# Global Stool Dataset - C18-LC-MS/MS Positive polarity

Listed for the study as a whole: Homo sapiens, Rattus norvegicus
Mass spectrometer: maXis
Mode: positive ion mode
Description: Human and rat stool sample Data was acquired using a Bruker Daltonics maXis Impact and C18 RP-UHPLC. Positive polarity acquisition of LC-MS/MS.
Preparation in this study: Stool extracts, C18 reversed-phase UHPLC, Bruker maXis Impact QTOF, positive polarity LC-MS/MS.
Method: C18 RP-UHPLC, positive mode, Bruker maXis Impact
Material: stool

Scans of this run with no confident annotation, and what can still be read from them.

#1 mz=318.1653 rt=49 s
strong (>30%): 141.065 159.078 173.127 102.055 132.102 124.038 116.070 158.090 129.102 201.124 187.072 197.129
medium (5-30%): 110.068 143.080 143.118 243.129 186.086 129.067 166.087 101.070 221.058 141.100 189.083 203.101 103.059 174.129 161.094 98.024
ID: Tentative composition C13H24N3O6+. Confidence 0.56.
Peak formulas, by exact mass: m/z 98.024 C4H4NO2+; m/z 101.070 C4H9N2O+; m/z 102.055 C4H8NO2+; m/z 116.070 C5H10NO2+; m/z 124.038 C6H6NO2+; m/z 129.102 C6H13N2O+; m/z 132.102 C6H14NO2+; m/z 141.065 C6H9N2O2+; m/z 143.080 C6H11N2O2+; m/z 143.118 C7H15N2O+; m/z 159.078 C9H9N3+•; m/z 161.094 C9H11N3+•; m/z 166.087 C9H12NO2+; m/z 173.127 C8H17N2O2+; m/z 186.086 C7H12N3O3+; m/z 187.072 C7H11N2O4+; m/z 197.129 C10H17N2O2+; m/z 201.124 C9H17N2O3+; m/z 203.101 C8H15N2O4+
Possible structures for C13H23N3O6 [M+H]+ (probability): Gly-Glu-Leu, CC(C)CC(NC(=O)C(CCC(=O)O)NC(=O)CN)C(=O)O 0.15; Gly-Glu-Ile, CCC(C)C(NC(=O)C(CCC(=O)O)NC(=O)CN)C(=O)O 0.04; not listed 0.81

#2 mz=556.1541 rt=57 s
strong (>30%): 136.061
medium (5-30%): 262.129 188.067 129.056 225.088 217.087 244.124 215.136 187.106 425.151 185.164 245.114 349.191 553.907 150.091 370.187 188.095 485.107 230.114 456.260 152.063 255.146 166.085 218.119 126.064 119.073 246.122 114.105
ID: Tentative composition C20H27N7O10P+. Confidence 0.56.
Peak formulas, by exact mass: m/z 150.091 C9H12NO+; m/z 185.164 C10H21N2O+; m/z 485.107 C18H22N4O10P+ loss of C2H5N3
Possible structures for C20H26N7O10P [M+H]+ (probability): Cc1cn(C2CC(OP(=O)(O)OCC3OC(n4cnc5c(N)ncnc54)CC3O)C(CO)O2)c(=O)[nH]c1=O 0.40; not listed 0.60

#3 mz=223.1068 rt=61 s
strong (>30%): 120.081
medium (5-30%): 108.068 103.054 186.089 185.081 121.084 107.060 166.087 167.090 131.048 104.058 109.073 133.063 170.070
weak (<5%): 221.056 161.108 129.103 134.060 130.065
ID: [M+H]+ of C11H14N2O3; probably Glycyl-phenylalanine, NCC(=O)NC(Cc1ccccc1)C(=O)O or a near isomer. Class: Carboxylic acids and derivatives. Confidence 0.70.
Peak formulas, by exact mass: m/z 103.054 C8H7+; m/z 107.060 C6H7N2+; m/z 108.068 C6H8N2+•; m/z 120.081 C8H10N+; m/z 130.065 C9H8N+ loss of C2H7NO3; m/z 133.063 C9H9O+ loss of C2H6N2O2; m/z 134.060 C8H8NO+ loss of C3H7NO2; m/z 161.108 C10H13N2+ loss of CH2O3; m/z 166.087 C9H12NO2+ loss of C2H3NO
Possible structures for C11H14N2O3 [M+H]+ (probability): Glycyl-phenylalanine, NCC(=O)NC(Cc1ccccc1)C(=O)O 0.70; not listed 0.30

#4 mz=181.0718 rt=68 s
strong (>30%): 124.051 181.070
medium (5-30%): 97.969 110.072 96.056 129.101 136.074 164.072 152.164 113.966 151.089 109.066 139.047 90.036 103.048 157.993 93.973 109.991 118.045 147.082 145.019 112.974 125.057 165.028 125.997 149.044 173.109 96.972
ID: Tentatively Theophylline, Cn1c(=O)c2[nH]cnc2n(C)c1=O (C7H8N4O2, [M+H]+).

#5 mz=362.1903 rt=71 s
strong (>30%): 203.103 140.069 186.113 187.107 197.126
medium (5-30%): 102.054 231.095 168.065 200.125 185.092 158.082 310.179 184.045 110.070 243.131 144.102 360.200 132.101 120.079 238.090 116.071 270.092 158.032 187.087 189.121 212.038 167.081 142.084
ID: Fragments with one fitting formula: 158.082 C7H12NO3+, 116.071 C5H10NO2+, 102.054 C4H8NO2+.

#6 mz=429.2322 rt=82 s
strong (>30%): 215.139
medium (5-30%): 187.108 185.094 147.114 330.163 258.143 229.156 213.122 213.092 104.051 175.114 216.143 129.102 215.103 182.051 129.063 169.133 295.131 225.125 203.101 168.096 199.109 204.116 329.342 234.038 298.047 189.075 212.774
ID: Ion C19H33N4O7+, likely [M+H]+ of C19H32N4O7; structure open. A better scan would help confirm this. Confidence 0.85.
Peak formulas, by exact mass: m/z 129.102 C6H13N2O+; m/z 169.133 C9H17N2O+; m/z 187.108 C8H15N2O3+; m/z 189.075 C8H13O5+; m/z 203.101 C8H15N2O4+; m/z 213.092 C14H13O2+; m/z 213.122 C10H17N2O3+; m/z 215.103 C9H15N2O4+; m/z 215.139 C10H19N2O3+; m/z 234.038 C11H8NO5+; m/z 258.143 C11H20N3O4+; m/z 330.163 C14H24N3O6+ loss of C5H9NO
Possible structures for C19H32N4O7 [M+H]+ (probability): CC(C)C(N)C(=O)NC(CC(=O)O)C(=O)N1CCCC1C(=O)NC(C(=O)O)C(C)C (in silico) 0.11; not listed 0.89

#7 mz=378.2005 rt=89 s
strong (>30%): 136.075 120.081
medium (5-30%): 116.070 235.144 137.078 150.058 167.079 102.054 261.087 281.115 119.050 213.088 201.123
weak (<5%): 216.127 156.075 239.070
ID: Tentative composition C19H28N3O5+. Confidence 0.56.
Peak formulas, by exact mass: m/z 102.054 C4H8NO2+; m/z 116.070 C5H10NO2+; m/z 119.050 C8H7O+; m/z 120.081 C8H10N+; m/z 136.075 C8H10NO+; m/z 201.123 C9H17N2O3+; m/z 235.144 C13H19N2O2+; m/z 261.087 C13H13N2O4+; m/z 281.115 C18H17O3+ loss of CH11N3O2
Possible structures for C19H27N3O5 [M+H]+ (probability): Val-Tyr-Pro, CC(C)C(N)C(=O)NC(Cc1ccc(O)cc1)C(=O)N1CCCC1C(=O)O 0.30; Tyr-Val-Pro, CC(C)C(NC(=O)C(N)Cc1ccc(O)cc1)C(=O)N1CCCC1C(=O)O 0.15; not listed 0.55

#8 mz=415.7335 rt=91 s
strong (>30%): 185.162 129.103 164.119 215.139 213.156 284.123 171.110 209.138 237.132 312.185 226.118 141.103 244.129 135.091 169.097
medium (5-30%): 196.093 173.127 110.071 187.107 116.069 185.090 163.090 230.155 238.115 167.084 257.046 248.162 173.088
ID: Fragments with one fitting formula: 135.091 C8H11N2+, 129.103 C6H13N2O+.

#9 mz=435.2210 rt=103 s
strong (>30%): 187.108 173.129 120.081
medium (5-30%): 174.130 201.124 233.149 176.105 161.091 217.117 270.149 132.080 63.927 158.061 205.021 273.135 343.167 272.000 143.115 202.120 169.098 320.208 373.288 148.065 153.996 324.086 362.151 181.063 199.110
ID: Fragments with one fitting formula: 161.091 C6H13N2O3+, 132.080 C9H10N+, 120.081 C8H10N+.

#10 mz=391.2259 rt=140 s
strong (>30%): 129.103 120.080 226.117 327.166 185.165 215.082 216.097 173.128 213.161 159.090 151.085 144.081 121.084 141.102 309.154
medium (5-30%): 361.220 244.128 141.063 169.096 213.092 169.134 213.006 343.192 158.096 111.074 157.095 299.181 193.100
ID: Fragments with one fitting formula: 169.134 C9H17N2O+, 158.096 C11H12N+, 144.081 C10H10N+, 120.080 C8H10N+.

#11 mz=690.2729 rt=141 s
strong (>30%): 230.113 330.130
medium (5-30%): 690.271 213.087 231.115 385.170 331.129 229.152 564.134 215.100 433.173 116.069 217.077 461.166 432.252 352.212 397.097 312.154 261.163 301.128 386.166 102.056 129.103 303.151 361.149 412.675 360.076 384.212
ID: Ion C27H44N7O12S+, likely [M+H]+ of C27H43N7O12S; structure open. Class: Carboxylic acids and derivatives. A better scan would help confirm this. Confidence 0.74.
Peak formulas, by exact mass: m/z 102.056 C4H8NO2+; m/z 129.103 C6H13N2O+; m/z 215.100 C4H15N4O6+; m/z 564.134 C18H26N7O12S+; m/z 690.271 C27H44N7O12S+ (precursor)

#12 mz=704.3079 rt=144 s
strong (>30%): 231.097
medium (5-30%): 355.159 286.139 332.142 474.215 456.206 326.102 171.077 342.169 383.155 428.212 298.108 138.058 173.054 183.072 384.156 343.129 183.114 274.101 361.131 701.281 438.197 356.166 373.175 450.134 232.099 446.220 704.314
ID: Fragments with one fitting formula: 173.054 C6H9N2O4+. Formula candidates: C37H43FN5O8+ (score 0.84, explains 100%). The first would be C37H42FN5O8 as [M+H]+.

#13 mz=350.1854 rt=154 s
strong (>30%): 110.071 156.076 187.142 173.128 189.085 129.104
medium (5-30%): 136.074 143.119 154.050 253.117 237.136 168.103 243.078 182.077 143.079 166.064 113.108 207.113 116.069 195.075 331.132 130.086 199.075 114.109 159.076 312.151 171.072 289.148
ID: Fragments with one fitting formula: 143.119 C7H15N2O+, 113.108 C6H13N2+.

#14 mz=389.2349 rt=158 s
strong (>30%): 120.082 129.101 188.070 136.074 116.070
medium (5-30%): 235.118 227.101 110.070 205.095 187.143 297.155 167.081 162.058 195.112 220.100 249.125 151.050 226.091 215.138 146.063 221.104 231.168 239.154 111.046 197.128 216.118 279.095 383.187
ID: Fragments with one fitting formula: 120.082 C8H10N+, 116.070 C5H10NO2+.

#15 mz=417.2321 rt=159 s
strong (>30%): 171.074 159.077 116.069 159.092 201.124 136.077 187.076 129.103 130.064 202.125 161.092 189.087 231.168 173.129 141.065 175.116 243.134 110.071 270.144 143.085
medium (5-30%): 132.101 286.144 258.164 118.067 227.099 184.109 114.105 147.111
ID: Fragments with one fitting formula: 143.085 C11H11+, 136.077 C8H10NO+, 129.103 C6H13N2O+, 116.069 C5H10NO2+.
